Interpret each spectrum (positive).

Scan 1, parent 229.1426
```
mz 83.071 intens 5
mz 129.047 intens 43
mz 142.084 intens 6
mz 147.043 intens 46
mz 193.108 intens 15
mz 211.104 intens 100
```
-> Ion formula probably C12H21O4+. A better scan would help confirm this. Some main peaks are unassigned, so the spectrum may be mixed. Eluted at 363 s.

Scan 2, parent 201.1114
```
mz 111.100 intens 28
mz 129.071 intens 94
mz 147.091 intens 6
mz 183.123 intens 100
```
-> Ion formula probably C10H17O4+. A better scan would help confirm this. Some main peaks are unassigned, so the spectrum may be mixed. Eluted at 363 s.

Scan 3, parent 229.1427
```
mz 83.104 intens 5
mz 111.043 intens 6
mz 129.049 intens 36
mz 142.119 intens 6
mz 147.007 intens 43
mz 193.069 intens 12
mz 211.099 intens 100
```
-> Ion formula probably C12H21O4+. A better scan would help confirm this. Some main peaks are unassigned, so the spectrum may be mixed. Eluted at 364 s.

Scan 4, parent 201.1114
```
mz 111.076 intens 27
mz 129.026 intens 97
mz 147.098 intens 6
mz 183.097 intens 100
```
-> Ion formula probably C10H17O4+. A better scan would help confirm this. Some main peaks are unassigned, so the spectrum may be mixed. Eluted at 364 s.

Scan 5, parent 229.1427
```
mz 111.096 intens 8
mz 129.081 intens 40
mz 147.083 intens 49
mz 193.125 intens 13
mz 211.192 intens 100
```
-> Ion formula probably C12H21O4+. A better scan would help confirm this. Some main peaks are unassigned, so the spectrum may be mixed. Eluted at 365 s.

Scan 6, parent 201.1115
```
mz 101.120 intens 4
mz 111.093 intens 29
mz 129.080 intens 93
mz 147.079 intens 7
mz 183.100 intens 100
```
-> Ion formula probably C10H17O4+. A better scan would help confirm this. Some main peaks are unassigned, so the spectrum may be mixed. Eluted at 365 s.

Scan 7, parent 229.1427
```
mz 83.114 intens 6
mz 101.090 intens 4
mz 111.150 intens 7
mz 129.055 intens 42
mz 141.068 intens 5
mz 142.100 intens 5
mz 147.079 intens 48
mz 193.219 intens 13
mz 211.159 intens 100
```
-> Ion formula probably C12H21O4+. A better scan would help confirm this. Some main peaks are unassigned, so the spectrum may be mixed. Eluted at 366 s.

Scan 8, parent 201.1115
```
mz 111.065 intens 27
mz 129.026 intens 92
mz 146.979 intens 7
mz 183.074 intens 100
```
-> Ion formula probably C10H17O4+. A better scan would help confirm this. Some main peaks are unassigned, so the spectrum may be mixed. Eluted at 367 s.

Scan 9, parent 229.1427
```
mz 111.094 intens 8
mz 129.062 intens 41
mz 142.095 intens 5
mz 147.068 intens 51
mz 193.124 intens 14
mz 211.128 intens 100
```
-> C12H21O4+; most likely C12H20O4 as [M+H]+. No structure assigned. Some main peaks are unassigned, so the spectrum may be mixed. Eluted at 367 s.

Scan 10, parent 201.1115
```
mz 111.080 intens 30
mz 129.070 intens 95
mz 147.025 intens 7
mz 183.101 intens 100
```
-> Ion formula probably C10H17O4+. A better scan would help confirm this. Eluted at 368 s.
Assigned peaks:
- 111.080 C7H11O+ loss of C3H6O3
- 129.070 C10H9+ loss of H8O4
- 183.101 C10H15O3+ loss of H2O

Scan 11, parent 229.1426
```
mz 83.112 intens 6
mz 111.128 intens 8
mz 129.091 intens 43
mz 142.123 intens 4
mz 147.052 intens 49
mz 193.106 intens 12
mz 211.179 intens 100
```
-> Ion formula probably C12H21O4+. A better scan would help confirm this. Some main peaks are unassigned, so the spectrum may be mixed. Eluted at 369 s.

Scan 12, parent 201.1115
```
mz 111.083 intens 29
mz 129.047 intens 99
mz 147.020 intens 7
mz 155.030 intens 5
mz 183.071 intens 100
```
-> Ion formula probably C10H17O4+. A better scan would help confirm this. Some main peaks are unassigned, so the spectrum may be mixed. Eluted at 369 s.

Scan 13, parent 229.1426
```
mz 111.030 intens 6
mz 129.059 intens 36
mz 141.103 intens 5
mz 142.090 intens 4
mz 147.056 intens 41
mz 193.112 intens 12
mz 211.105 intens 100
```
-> The ion is C12H21O4+. A better scan would help confirm this. Some main peaks are unassigned, so the spectrum may be mixed. Eluted at 370 s.

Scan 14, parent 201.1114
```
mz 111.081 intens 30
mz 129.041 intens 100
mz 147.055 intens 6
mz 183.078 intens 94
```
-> Ion formula probably C10H17O4+. A better scan would help confirm this. Some main peaks are unassigned, so the spectrum may be mixed. Eluted at 370 s.

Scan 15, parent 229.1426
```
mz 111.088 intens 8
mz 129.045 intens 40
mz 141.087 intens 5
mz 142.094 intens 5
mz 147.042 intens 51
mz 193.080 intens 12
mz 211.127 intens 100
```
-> Ion formula probably C12H21O4+. A better scan would help confirm this. Some main peaks are unassigned, so the spectrum may be mixed. Eluted at 371 s.

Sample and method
Organism: Homo sapiens
Acquired on: LTQ Orbitrap Velos (Thermo Scientific)
Material: maternal plasma
Study: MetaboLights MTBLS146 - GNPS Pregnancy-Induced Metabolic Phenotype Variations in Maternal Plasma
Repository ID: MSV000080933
